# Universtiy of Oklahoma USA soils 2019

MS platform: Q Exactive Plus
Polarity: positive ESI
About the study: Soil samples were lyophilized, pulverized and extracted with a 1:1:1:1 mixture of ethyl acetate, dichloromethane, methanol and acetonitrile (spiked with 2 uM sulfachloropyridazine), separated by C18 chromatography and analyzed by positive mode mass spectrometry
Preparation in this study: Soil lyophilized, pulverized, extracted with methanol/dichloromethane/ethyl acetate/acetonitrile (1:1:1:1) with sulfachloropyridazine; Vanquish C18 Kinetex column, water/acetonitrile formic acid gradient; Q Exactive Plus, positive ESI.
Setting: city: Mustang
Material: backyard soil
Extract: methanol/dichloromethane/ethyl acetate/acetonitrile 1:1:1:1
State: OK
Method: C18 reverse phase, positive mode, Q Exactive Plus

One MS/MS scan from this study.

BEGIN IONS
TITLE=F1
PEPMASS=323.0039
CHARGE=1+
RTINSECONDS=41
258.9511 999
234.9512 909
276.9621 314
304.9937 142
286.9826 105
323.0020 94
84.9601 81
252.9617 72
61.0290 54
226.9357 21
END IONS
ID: Reads as inorganic or metal-containing ion. Confidence 0.80.
